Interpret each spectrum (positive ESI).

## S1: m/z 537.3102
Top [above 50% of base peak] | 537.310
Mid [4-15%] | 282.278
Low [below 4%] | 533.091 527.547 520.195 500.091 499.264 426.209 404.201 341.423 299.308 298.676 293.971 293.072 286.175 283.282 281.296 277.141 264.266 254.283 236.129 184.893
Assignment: Ion formula probably C33H42N2NaO3+. Another ion of the same compound would help confirm this. Elutes at 575 s.

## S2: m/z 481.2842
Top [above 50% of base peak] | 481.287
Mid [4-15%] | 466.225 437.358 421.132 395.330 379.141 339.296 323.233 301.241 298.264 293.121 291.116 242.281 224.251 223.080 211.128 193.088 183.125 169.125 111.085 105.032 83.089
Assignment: Ion formula probably C30H38N2NaO2+. Another ion of the same compound would help confirm this. Elutes at 592 s.

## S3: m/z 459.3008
Top [above 50% of base peak] | 347.175 [C22H23N2O2+ loss of C8H16] 291.115 [C18H15N2O2+ loss of C12H24] 235.053
High [15-50%] | 348.179 236.056
Mid [4-15%] | 457.268 417.257 [C27H33N2O2+ loss of C3H6] 401.189 363.271 [C26H35O+ loss of C4H4N2O] 291.944 291.166 288.358 277.167 219.086 205.063 159.024 149.022 147.123 146.065 95.049 [C6H7O+] 91.056 45.953
Assignment: Ion formula probably C30H39N2O2+. Another ion of the same compound would help confirm this. Elutes at 593 s.

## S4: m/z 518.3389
Top [above 50% of base peak] | 347.175 [C20H28O3P+ loss of C10H21NO] 291.115 [C16H20O3P+]
High [15-50%] | 481.288 404.239 403.237 [C24H36O3P+ loss of C6H13NO] 348.178 235.051 [C12H12O3P+]
Mid [4-15%] | 516.368 515.441 515.350 477.380 459.299 [C28H44O3P+ loss of C2H5NO] 346.692 292.119 282.147 258.165 236.057 175.151 159.020 [C6H8O3P+] 113.097 [C7H13O+] 109.101 [C8H13+] 81.071 [C6H9+]
Assignment: Ion C30H49NO4P+, likely [M+NH4]+ of C30H45O4P; structure open. Elutes at 593 s.
Ranked candidates for C30H45O4P [M+NH4]+: CC(=O)OP(Oc1ccc(C(C)(C)C)cc1C(C)(C)C)Oc1ccc(C(C)(C)C)cc1C(C)(C)C (in silico) 20%; not listed 80%

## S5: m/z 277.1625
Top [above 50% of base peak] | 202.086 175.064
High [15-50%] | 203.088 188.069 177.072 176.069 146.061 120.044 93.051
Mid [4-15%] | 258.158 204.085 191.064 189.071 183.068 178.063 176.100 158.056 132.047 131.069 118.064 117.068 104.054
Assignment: Ion formula probably C16H22NO3+. What was isolated is the M+1 isotope of that ion. Elutes at 601 s.

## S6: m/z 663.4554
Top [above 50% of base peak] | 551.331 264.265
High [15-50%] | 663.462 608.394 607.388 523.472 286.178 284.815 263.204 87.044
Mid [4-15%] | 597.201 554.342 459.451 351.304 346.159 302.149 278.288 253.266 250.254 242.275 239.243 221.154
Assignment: The ion is C42H64O4P+. A better scan would help confirm this. Much of the strong signal is not assigned to this ion. Elutes at 591 s.

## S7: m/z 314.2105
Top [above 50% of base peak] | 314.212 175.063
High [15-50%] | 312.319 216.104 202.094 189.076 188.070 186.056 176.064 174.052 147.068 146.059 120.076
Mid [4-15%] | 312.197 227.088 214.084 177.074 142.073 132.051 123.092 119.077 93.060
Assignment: Ion formula probably C20H28NO2+. Elutes at 588 s.

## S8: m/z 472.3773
Top [above 50% of base peak] | 166.086 [C9H12NO2+] 120.081 [C8H10N+]
High [15-50%] | 121.086
Mid [4-15%] | 472.374 [precursor] 454.293 415.270 412.775 291.116 265.248 235.050 208.133 [C12H18NO2+] 182.077 167.086 [C13H11+] 150.138 135.119 132.054 131.053 111.117 [C8H15+] 109.114 105.070 [C8H9+] 102.088 54.003
Assignment: Ion formula probably C30H50NO3+. Elutes at 595 s.

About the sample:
Organism listed for the study: Homo sapiens
MS platform: maXis
Preparation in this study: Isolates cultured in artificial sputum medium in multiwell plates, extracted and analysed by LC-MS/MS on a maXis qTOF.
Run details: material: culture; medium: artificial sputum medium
Project: CF Strains ASM Media
